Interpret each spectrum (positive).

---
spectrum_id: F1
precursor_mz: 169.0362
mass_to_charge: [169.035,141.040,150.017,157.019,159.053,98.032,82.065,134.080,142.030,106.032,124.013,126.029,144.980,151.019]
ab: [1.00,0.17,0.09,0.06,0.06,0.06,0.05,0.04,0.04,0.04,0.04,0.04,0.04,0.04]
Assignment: Tentatively Uric acid, O=c1[nH]c(=O)c2[nH]c(O)nc2[nH]1 or a related isomer (C5H4N4O3, [M+H]+). Elutes at 0.4 min.

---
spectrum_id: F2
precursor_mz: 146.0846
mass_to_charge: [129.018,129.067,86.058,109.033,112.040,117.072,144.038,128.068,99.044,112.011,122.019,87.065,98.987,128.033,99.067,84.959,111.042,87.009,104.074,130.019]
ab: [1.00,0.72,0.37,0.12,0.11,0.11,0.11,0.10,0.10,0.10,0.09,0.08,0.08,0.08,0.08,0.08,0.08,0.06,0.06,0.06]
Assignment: No confident match or formula. Elutes at 0.4 min.

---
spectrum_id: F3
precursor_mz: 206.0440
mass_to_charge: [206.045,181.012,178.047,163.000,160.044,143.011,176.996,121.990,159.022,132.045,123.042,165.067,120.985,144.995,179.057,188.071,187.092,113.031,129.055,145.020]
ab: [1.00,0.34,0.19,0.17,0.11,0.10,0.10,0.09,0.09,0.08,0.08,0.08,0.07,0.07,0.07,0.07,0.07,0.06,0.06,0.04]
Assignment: Tentative composition C10H8NO4+. This scan alone may not settle the call. Elutes at 1.9 min.

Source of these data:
Acquired on: maXis
Study design: Metabolomics of a mouse model of autism induced by maternal immune stimulation (poly I:C) in pregnant mice, with offspring or dams carrying or not Streptococcus colonization. Many tissues and biofluids (feces, brain, liver, placenta, intestine, serum, urine) were sampled.
Sample: run type: pooled QC
Dataset: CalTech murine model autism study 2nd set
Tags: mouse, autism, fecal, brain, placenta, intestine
